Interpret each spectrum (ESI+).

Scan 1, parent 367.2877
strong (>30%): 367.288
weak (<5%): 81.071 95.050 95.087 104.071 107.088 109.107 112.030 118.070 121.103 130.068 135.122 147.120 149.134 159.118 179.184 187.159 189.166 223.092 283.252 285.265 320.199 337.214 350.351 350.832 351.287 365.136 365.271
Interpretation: By mass alone: 159.118 C12H15+, 121.103 C9H13+, 104.071 C4H10NO2+, 95.050 C6H7O+, 81.071 C6H9+. Eluted at 436 s.

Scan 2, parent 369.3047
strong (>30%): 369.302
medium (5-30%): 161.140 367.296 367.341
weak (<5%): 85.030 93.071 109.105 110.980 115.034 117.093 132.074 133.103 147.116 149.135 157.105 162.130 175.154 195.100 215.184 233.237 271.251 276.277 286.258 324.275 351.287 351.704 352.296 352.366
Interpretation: By mass alone: 161.140 C6H17N4O+, 93.071 C7H9+. Eluted at 437 s.

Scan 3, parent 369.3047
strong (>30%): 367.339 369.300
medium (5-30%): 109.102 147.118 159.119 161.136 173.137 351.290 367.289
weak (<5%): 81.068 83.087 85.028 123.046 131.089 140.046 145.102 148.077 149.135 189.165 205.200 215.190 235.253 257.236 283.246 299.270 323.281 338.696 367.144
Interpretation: By mass alone: 147.118 C11H15+, 145.102 C11H13+, 109.102 C8H13+, 83.087 C6H11+. Eluted at 438 s.

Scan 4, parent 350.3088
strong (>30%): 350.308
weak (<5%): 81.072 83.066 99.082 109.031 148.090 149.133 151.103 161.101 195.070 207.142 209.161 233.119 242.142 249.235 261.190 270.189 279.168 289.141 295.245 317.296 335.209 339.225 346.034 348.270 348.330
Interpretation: Ion formula probably C22H40NO2+. A better scan would help confirm this. Eluted at 439 s.

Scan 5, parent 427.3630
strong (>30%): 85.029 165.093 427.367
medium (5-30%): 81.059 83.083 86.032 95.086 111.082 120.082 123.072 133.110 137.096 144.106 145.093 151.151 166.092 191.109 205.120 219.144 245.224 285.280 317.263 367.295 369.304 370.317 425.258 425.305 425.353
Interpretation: By mass alone: 95.086 C7H11+, 85.029 C4H5O2+. Eluted at 440 s.

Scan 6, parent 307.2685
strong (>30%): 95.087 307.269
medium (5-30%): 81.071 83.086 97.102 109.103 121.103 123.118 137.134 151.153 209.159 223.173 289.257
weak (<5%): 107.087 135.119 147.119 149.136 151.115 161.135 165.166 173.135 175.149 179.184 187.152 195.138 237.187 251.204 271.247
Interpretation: Neutral losses: H2O to 289.257, 2 H2O to 271.247, C4H8 to 251.204. By mass alone: 97.102 C7H13+, 95.087 C7H11+, 83.086 C6H11+, 81.071 C6H9+. Eluted at 442 s.

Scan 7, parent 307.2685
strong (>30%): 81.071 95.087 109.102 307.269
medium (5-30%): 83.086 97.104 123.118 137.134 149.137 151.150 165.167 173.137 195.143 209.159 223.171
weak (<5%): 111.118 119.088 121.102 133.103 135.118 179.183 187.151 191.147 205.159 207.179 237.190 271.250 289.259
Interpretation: Neutral losses: H2O to 289.259. By mass alone: 95.087 C7H11+, 83.086 C6H11+, 81.071 C6H9+. Eluted at 443 s.

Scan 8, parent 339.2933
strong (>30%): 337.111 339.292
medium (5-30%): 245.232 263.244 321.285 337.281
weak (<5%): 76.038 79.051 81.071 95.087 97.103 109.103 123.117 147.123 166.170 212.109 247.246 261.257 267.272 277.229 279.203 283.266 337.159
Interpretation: Ion formula probably C21H39O3+. A better scan would help confirm this. Eluted at 444 s.

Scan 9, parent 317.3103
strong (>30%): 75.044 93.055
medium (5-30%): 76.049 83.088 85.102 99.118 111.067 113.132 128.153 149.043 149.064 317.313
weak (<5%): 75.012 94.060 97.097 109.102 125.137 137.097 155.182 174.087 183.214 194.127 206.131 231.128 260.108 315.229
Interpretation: By mass alone: 113.132 C8H17+, 99.118 C7H15+, 85.102 C6H13+, 75.044 C3H7O2+. Eluted at 445 s.

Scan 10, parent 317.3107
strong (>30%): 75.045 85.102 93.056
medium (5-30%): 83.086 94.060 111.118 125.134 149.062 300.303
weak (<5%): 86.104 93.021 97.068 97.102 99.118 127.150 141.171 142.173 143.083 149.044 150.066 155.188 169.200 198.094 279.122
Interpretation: By mass alone: 111.118 C8H15+, 85.102 C6H13+, 83.086 C6H11+, 75.045 C3H7O2+. Eluted at 445 s.

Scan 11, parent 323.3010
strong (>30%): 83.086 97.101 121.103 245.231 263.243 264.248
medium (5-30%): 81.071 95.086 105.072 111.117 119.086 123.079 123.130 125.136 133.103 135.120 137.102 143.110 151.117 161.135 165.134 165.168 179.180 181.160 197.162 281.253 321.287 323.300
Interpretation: Neutral losses: C3H6 to 281.253. By mass alone: 121.103 C9H13+, 119.086 C9H11+, 111.117 C8H15+, 97.101 C7H13+, 95.086 C7H11+, 83.086 C6H11+, 81.071 C6H9+. Eluted at 446 s.

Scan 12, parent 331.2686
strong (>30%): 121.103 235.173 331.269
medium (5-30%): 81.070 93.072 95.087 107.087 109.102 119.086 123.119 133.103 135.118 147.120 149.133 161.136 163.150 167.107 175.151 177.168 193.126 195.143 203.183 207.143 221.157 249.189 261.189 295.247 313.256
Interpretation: Neutral losses: H2O to 313.256, 2 H2O to 295.247. By mass alone: 119.086 C9H11+, 109.102 C8H13+, 95.087 C7H11+, 81.070 C6H9+. Eluted at 446 s.

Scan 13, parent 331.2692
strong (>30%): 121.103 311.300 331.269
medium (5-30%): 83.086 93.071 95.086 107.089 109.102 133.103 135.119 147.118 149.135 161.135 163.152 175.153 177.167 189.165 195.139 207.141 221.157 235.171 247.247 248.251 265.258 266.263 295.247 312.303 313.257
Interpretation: Neutral losses: H2O to 313.257, 2 H2O to 295.247. By mass alone: 109.102 C8H13+, 95.086 C7H11+, 93.071 C7H9+, 83.086 C6H11+. Eluted at 447 s.

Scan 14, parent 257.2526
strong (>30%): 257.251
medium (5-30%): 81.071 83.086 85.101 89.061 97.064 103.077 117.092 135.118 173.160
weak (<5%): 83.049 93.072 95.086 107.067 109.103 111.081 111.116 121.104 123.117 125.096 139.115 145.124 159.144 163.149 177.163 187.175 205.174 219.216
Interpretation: Unassigned. Eluted at 447 s.

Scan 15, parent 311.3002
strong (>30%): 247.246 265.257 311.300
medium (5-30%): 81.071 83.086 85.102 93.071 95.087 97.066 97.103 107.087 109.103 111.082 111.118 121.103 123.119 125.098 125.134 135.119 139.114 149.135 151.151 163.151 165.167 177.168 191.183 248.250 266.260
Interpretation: Neutral losses: C2H6O to 265.257. By mass alone: 109.103 C8H13+, 97.103 C7H13+, 95.087 C7H11+, 93.071 C7H9+, 85.102 C6H13+, 83.086 C6H11+, 81.071 C6H9+. Eluted at 448 s.

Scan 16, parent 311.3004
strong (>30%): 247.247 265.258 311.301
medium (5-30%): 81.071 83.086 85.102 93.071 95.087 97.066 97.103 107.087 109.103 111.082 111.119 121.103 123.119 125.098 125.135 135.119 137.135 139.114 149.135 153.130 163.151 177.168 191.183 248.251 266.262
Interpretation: Neutral losses: C2H6O to 265.258. By mass alone: 107.087 C8H11+, 97.103 C7H13+, 97.066 C6H9O+, 95.087 C7H11+, 93.071 C7H9+, 85.102 C6H13+, 83.086 C6H11+, 81.071 C6H9+. Eluted at 449 s.

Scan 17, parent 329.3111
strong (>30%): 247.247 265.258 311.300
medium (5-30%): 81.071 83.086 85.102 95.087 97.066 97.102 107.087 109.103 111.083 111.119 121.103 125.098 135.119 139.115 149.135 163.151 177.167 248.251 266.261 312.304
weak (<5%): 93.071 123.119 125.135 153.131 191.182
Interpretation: Neutral losses: H2O to 311.300. By mass alone: 97.102 C7H13+, 97.066 C6H9O+, 95.087 C7H11+, 85.102 C6H13+, 83.086 C6H11+, 81.071 C6H9+. Eluted at 449 s.

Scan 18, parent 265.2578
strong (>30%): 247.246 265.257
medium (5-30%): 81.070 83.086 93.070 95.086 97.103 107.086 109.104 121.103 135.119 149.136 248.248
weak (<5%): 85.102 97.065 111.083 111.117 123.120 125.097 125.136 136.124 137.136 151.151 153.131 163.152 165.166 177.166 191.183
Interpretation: Neutral losses: H2O to 247.246. Eluted at 449 s.

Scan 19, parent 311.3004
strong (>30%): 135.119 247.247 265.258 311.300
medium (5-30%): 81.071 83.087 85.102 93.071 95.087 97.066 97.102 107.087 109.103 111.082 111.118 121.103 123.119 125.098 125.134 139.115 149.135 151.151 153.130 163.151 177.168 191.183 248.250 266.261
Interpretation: Neutral losses: C2H6O to 265.258. By mass alone: 111.118 C8H15+, 107.087 C8H11+, 97.102 C7H13+, 97.066 C6H9O+, 95.087 C7H11+, 93.071 C7H9+, 85.102 C6H13+, 83.087 C6H11+, 81.071 C6H9+. Eluted at 450 s.

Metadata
Organism or sample type: Homo sapiens
Mass spectrometer: impact
Method: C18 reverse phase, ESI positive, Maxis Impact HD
Clinical group: healthy
Extract: ethanol-water (9:1)
Material: feces
Time: day 2
Title: Malawi Legume Study
